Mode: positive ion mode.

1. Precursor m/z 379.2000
60.0452  5 "C2H6NO+" | 70.0655  19 "C4H8N+" | 72.0812  47 "C4H10N+" | 74.0604  5 "C3H8NO+" | 84.0449  5 "C4H6NO+" | 84.0809  18 "C5H10N+" | 86.0966  21 "C5H12N+" | 91.9245  7 | 110.0714  21 "C5H8N3+" | 120.0808  100 "C8H10N+" | 121.0846  5 | 130.0864  6 "C6H12NO2+" | 133.0607  30 "C4H9N2O3+" | 136.0757  12 "C8H10NO+" | 156.0771  10 "C6H10N3O2+" | 210.2679  5 | 219.1503  62 "C13H19N2O+ loss of C5H8N2O4" | 247.1442  22 "C14H19N2O2+ loss of C4H8N2O3" | 379.2003  6 "C18H27N4O5+ precursor"
ID: Best ion formula, uncertain: C18H27N4O5+. (p = 0.64). RT 0.8 min.

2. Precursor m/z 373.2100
55.0413  6 | 70.0655  100 "C4H8N+" | 72.0811  10 "C4H10N+" | 83.0605  7 "C4H7N2+" | 84.0446  27 "C4H6NO+" | 84.0810  50 "C5H10N+" | 86.0965  70 "C5H12N+" | 90.0876  7 | 101.0600  7 "C5H9O2+" | 110.0714  12 "C5H8N3+" | 116.0706  55 "C5H10NO2+" | 128.0701  7 "C6H10NO2+" | 128.1070  13 "C7H14NO+" | 129.1021  11 "C6H13N2O+" | 130.0497  14 "C5H8NO3+" | 130.0864  78 "C6H12NO2+" | 132.0771  7 "C4H10N3O2+" | 132.1019  9 "C6H14NO2+" | 147.0769  15 "C5H11N2O3+" | 147.1140  10 | 156.0769  7 "C6H10N3O2+" | 159.8170  7 | 186.1126  7 "C9H16NO3+ loss of C7H13N3O3" | 197.1296  7 "C10H17N2O2+ loss of C6H12N2O4" | 215.1395  78 "C10H19N2O3+ loss of C6H10N2O3" | 225.0992  7 "C9H13N4O3+ loss of C7H16O3" | 226.0830  12 "C9H12N3O4+ loss of C7H17NO2" | 229.1188  9 "C10H17N2O4+ loss of C6H12N2O2" | 231.1342  26 "C10H19N2O4+ loss of C6H10N2O2" | 243.1101  11 | 293.8104  7 | 294.1451  13 "C14H20N3O4+ loss of C2H9NO2" | 326.2068  11 | 356.1953  16 | 373.2151  13
ID: Best ion formula, uncertain: C16H29N4O6+. (p = 0.74). RT 0.8 min.

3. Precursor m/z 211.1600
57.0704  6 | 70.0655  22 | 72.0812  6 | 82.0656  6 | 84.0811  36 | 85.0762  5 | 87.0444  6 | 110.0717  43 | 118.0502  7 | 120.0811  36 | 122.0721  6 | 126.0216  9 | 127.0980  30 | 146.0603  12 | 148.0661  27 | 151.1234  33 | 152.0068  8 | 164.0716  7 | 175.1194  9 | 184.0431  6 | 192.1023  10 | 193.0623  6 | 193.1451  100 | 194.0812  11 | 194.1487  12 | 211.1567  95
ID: Unassigned. RT 0.9 min.

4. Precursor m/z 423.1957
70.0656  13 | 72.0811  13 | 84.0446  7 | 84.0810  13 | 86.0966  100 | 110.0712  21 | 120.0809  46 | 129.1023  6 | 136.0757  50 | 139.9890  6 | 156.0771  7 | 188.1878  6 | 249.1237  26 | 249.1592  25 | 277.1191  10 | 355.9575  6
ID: By mass alone: 120.0809 C8H10N+, 86.0966 C5H12N+, 84.0810 C5H10N+, 84.0446 C4H6NO+, 72.0811 C4H10N+, 70.0656 C4H8N+. RT 1.3 min.

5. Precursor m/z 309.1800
60.0449  6 "C2H6NO+" | 69.0700  6 "C5H9+" | 70.0655  49 "C4H8N+" | 72.0811  45 "C4H10N+" | 74.0604  4 "C3H8NO+" | 84.0445  7 "C4H6NO+" | 84.0810  45 "C5H10N+" | 86.0966  100 "C5H12N+" | 87.0554  9 "C3H7N2O+" | 110.0604  5 "C6H8NO+ loss of C10H17NO3" | 113.0710  4 "C5H9N2O+ loss of C11H16O3" | 116.0705  9 "C5H10NO2+ loss of C11H15NO2" | 120.0809  70 "C8H10N+ loss of C8H15NO4" | 121.0836  4 | 123.0795  4 "C8H11O+ loss of C8H14N2O3" | 125.0971  5 "C8H13O+ loss of C8H12N2O3" | 129.1024  9 "C6H13N2O+ loss of C10H12O3" | 130.0863  24 "C6H12NO2+ loss of C10H13NO2" | 145.0607  6 "C5H9N2O3+ loss of C11H16O" | 147.1131  7 "C6H15N2O2+ loss of C10H10O2" | 166.0866  34 "C9H12NO2+ loss of C7H13NO2" | 167.0340  7 "C8H7O4+ loss of C8H18N2" | 173.1290  4 "C8H17N2O2+ loss of C8H8O2" | 175.1184  7 | 187.1440  5 "C9H19N2O2+ loss of C7H6O2" | 191.1173  15 "C11H15N2O+ loss of C5H10O3" | 200.0754  5 | 218.1170  6 "C13H16NO2+ loss of C3H9NO2" | 219.1144  5 | 222.2464  4 | 223.1088  6 "C11H15N2O3+ loss of C5H10O" | 236.1150  31 "C12H16N2O3+•" | 237.1482  8 "C14H21O3+ loss of C2H4N2O" | 274.0911  6 | 286.9330  5 | 293.1859  8
ID: Ion C16H25N2O4+, likely [M+H]+ of C16H24N2O4; structure open. (p = 0.70). RT 1.4 min.

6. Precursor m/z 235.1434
57.0704  7 "C4H9+ loss of C9H10N2O2" | 70.0655  12 "C4H8N+ loss of C9H11NO2" | 72.0811  13 "C4H10N+ loss of C9H9NO2" | 84.0808  14 "C5H10N+ loss of C8H9NO2" | 86.0966  13 "C5H12N+ loss of C8H7NO2" | 89.1075  13 "C4H13N2+ loss of C9H6O2" | 147.0441  100 "C9H7O2+ loss of C4H12N2" | 148.0475  5 | 177.0547  9 | 179.1062  8 "C11H15O2+ loss of C2H4N2" | 181.0864  4 | 218.1179  22 "C13H16NO2+ loss of NH3" | 235.1442  32 "C13H19N2O2+ precursor"
ID: [M+H]+ of C13H18N2O2; probably Coumaroyl putrescin, NCCCCNC(=O)C=Cc1ccc(O)cc1 or a near isomer. (p = 0.76). RT 1.4 min.
Structure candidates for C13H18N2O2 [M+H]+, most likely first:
Coumaroyl putrescin, NCCCCNC(=O)C=Cc1ccc(O)cc1 0.46
N-(4-aminobutyl)-3-(3-hydroxyphenyl)prop-2-enamide, NCCCCNC(=O)C=Cc1cccc(O)c1 0.07
other 0.47

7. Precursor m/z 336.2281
56.0501  11 "C3H6N+" | 60.0561  12 | 70.0655  21 "C4H8N+" | 72.0811  30 "C4H10N+" | 74.0602  4 "C3H8NO+" | 84.0446  14 "C4H6NO+" | 84.0809  37 "C5H10N+" | 86.0965  38 "C5H12N+" | 87.0554  5 "C3H7N2O+" | 88.0398  4 "C3H6NO2+" | 100.0757  48 "C5H10NO+" | 102.0551  45 "C4H8NO2+" | 107.0493  11 "C7H7O+" | 110.0714  5 "C5H8N3+" | 114.0912  4 "C6H12NO+" | 123.0792  25 "C6H9N3+•" | 127.0865  4 "C6H11N2O+" | 128.0706  3 "C6H10NO2+" | 129.1022  17 "C6H13N2O+" | 130.0862  14 "C6H12NO2+" | 143.1181  5 "C7H15N2O+ loss of C11H15NO2" | 147.1129  19 "C6H15N2O2+ loss of C12H15NO" | 149.0599  11 "C9H9O2+ loss of C9H21N3O" | 183.1123  4 "C9H15N2O2+ loss of C9H15NO" | 206.1177  80 "C12H16NO2+ loss of C6H14N2O" | 207.1215  16 | 208.1330  5 "C12H18NO2+ loss of C6H12N2O" | 220.1324  10 "C13H18NO2+ loss of C5H12N2O" | 246.1806  4 "C11H24N3O3+ loss of C7H6" | 308.1619  5 | 317.2191  4 | 336.2277  100 "C18H30N3O3+ precursor"
ID: Ion C18H30N3O3+, likely [M+H]+ of C18H29N3O3; structure open. (p = 0.85). RT 1.5 min.
Structure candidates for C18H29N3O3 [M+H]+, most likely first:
CC(=O)NCCCNCCCCNC(=O)CCc1ccc(O)cc1 (in silico) 0.09
CC(=O)NCCCCNCCCNC(=O)CCc1ccc(O)cc1 (in silico) 0.07
other 0.84

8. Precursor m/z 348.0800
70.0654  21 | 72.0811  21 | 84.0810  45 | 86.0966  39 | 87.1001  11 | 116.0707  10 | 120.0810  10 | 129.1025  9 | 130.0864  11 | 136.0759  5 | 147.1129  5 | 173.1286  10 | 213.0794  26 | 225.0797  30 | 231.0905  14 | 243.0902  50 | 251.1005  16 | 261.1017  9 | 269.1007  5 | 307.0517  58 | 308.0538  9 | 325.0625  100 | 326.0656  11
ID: By mass alone: 120.0810 C8H10N+, 116.0707 C5H10NO2+, 86.0966 C5H12N+, 84.0810 C5H10N+, 72.0811 C4H10N+, 70.0654 C4H8N+. RT 1.6 min.

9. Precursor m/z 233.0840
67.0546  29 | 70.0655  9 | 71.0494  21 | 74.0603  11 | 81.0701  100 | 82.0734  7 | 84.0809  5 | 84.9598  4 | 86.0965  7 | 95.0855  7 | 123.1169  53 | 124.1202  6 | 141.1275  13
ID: By mass alone: 123.1169 C9H15+, 95.0855 C7H11+, 81.0701 C6H9+, 71.0494 C4H7O+, 67.0546 C5H7+. RT 1.6 min.

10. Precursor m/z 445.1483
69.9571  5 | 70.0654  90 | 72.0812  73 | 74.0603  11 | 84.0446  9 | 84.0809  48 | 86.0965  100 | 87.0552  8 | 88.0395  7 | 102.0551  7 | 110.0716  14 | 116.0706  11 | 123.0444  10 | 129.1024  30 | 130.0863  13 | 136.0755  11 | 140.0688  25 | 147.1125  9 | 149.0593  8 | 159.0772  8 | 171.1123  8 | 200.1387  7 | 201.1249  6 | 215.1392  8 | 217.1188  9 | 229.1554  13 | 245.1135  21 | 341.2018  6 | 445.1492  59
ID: By mass alone: 147.1125 C6H15N2O2+, 116.0706 C5H10NO2+, 102.0551 C4H8NO2+, 88.0395 C3H6NO2+, 87.0552 C3H7N2O+, 86.0965 C5H12N+, 84.0809 C5H10N+, 84.0446 C4H6NO+, 74.0603 C3H8NO+, 72.0812 C4H10N+, 70.0654 C4H8N+. RT 1.6 min.

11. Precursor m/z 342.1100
70.0655  26 "C4H8N+" | 72.0811  26 | 74.0603  6 "C3H8NO+" | 84.0446  7 "C4H6NO+" | 84.0810  29 "C5H10N+" | 86.0966  65 | 90.0551  16 "C3H8NO2+" | 95.0603  14 "C5H7N2+" | 110.0714  88 "C5H8N3+" | 111.0747  4 | 112.0869  11 "C5H10N3+" | 116.0707  14 "C5H10NO2+" | 129.1018  4 | 130.0864  9 | 147.1131  6 | 156.0771  32 "C6H10N3O2+ loss of C11H6O3" | 159.0439  13 "C10H7O2+ loss of C7H9N3O3" | 178.0726  39 "C9H10N2O2+•" | 187.0390  41 "C11H7O3+ loss of C6H9N3O2" | 200.1402  14 | 296.1025  61 "C16H14N3O3+ loss of CH2O2" | 296.1945  5 | 297.1056  9 | 342.1088  100 "C17H16N3O5+ precursor"
ID: Ion C17H16N3O5+, likely [M+H]+ of C17H15N3O5; structure open. (p = 0.73). RT 1.6 min.

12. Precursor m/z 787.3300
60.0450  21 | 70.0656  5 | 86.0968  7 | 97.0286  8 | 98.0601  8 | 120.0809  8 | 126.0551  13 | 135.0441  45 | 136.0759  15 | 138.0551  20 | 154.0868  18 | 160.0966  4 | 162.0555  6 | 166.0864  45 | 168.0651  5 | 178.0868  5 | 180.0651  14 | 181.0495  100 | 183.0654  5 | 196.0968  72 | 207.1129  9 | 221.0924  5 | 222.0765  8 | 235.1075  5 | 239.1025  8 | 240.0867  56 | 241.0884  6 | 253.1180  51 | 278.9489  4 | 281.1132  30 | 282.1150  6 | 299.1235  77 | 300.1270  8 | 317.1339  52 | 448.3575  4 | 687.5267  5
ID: By mass alone: 154.0868 C8H12NO2+, 120.0809 C8H10N+, 86.0968 C5H12N+, 70.0656 C4H8N+, 60.0450 C2H6NO+. RT 1.8 min.

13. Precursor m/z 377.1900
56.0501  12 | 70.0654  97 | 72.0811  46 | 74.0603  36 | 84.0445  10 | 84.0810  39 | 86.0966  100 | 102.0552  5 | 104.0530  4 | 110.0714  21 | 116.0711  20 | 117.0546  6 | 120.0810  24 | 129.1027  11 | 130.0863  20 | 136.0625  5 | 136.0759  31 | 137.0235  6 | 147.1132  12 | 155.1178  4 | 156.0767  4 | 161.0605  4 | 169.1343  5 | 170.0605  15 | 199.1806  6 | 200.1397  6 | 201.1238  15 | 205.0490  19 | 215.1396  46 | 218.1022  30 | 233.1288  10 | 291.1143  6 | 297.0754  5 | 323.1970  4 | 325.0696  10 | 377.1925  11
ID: By mass alone: 169.1343 C9H17N2O+, 129.1027 C6H13N2O+, 120.0810 C8H10N+, 117.0546 C5H9O3+, 116.0711 C5H10NO2+, 102.0552 C4H8NO2+, 86.0966 C5H12N+, 84.0810 C5H10N+, 84.0445 C4H6NO+, 74.0603 C3H8NO+, 72.0811 C4H10N+, 70.0654 C4H8N+, 56.0501 C3H6N+. Ranked ion formulas (unconfirmed): C16H29N2O8+, score 0.27. RT 1.9 min.

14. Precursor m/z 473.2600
70.0655  45 "C4H8N+" | 72.0811  41 "C4H10N+" | 74.0603  10 "C3H8NO+" | 84.0446  18 "C4H6NO+" | 84.0809  31 "C5H10N+" | 86.0966  100 "C5H12N+" | 101.0710  9 "C4H9N2O+" | 102.0549  10 "C4H8NO2+" | 104.0529  7 | 110.0712  12 "C5H8N3+" | 116.0707  10 "C5H10NO2+" | 120.0809  10 "C8H10N+" | 129.0660  7 "C5H9N2O2+" | 129.1025  17 "C6H13N2O+" | 130.0861  12 "C6H12NO2+" | 136.0757  10 "C8H10NO+" | 140.0697  9 | 143.1177  9 "C7H15N2O+" | 147.1127  12 "C6H15N2O2+" | 147.1241  15 "C5H15N4O+" | 156.0768  8 "C6H10N3O2+" | 171.1129  7 "C8H15N2O2+" | 173.1283  8 "C8H17N2O2+" | 192.0653  5 "C10H10NO3+" | 200.1393  10 "C9H18N3O2+" | 201.1233  8 "C9H17N2O3+" | 215.1392  8 "C10H19N2O3+" | 222.1121  13 "C12H16NO3+" | 242.1495  8 "C11H20N3O3+"
ID: Best ion formula, uncertain: C21H37N4O8+. (p = 0.69). RT 2.1 min.

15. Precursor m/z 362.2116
56.0500  9 "C3H6N+" | 70.0654  96 "C4H8N+" | 72.0810  43 "C4H10N+" | 84.0446  9 "C4H6NO+" | 84.0809  32 "C5H10N+" | 86.0965  52 "C5H12N+" | 100.0758  18 "C5H10NO+" | 104.0528  30 "C4H10NS+" | 110.0712  16 "C5H8N3+" | 116.0706  78 "C5H10NO2+" | 120.0808  100 "C8H10N+" | 121.0843  9 | 122.0603  10 "C7H8NO+" | 129.1018  13 "C6H13N2O+" | 130.0864  10 "C6H12NO2+" | 136.0756  15 "C8H10NO+" | 140.0706  31 "C7H10NO2+" | 155.1175  15 "C8H15N2O+" | 169.1335  35 "C9H17N2O+ loss of C7H15NO3S" | 172.1156  9 "C9H18NS+ loss of C7H14N2O4" | 188.0707  12 "C11H10NO2+ loss of C5H22N2O2S" | 197.1291  14 "C10H17N2O2+ loss of C6H15NO2S" | 203.1208  12 "C9H19N2OS+ loss of C7H13NO3" | 204.0655  50 | 206.0811  14 | 215.1395  19 "C10H19N2O3+ loss of C6H13NOS" | 217.1372  26 "C10H21N2OS+ loss of C6H11NO3" | 230.1171  25 | 247.1440  69 "C14H19N2O2+ loss of C2H13NO2S" | 248.1476  11 | 255.0898  31 | 263.1387  56 | 299.0799  10 | 344.1728  19 | 345.1781  10 | 362.2127  10 "C16H32N3O4S+ precursor"
ID: Ion C16H32N3O4S+, likely [M+H]+ of C16H31N3O4S; structure open. A better scan would help confirm this. (p = 0.78). RT 2.3 min.

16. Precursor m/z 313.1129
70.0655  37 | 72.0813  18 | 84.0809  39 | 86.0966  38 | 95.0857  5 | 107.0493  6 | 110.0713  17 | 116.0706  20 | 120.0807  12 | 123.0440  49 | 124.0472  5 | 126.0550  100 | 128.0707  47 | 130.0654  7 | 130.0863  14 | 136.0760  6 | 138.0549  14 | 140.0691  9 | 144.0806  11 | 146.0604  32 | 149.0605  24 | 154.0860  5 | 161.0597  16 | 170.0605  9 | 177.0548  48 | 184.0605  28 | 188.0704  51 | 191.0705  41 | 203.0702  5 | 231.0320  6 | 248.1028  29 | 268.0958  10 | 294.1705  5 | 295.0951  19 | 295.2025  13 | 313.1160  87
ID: By mass alone: 144.0806 C10H10N+, 130.0654 C9H8N+, 120.0807 C8H10N+, 116.0706 C5H10NO2+, 95.0857 C7H11+, 86.0966 C5H12N+, 84.0809 C5H10N+, 72.0813 C4H10N+, 70.0655 C4H8N+. RT 2.3 min.

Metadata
Organism: Mus musculus
Instrument: Q Exactive
Preparation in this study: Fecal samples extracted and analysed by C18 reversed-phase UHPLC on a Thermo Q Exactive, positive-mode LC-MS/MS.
This injection: method: C18 RP UHPLC, Q Exactive, positive mode; medium: regular chow diet; treatment: sleep disruption; strain: C57BL/6N; latitude and longitude as deposited: 42.06 N, 87.67 W; material: feces; time: day 4 of sleep disruption
Project: ONR MouseStudy
Accession: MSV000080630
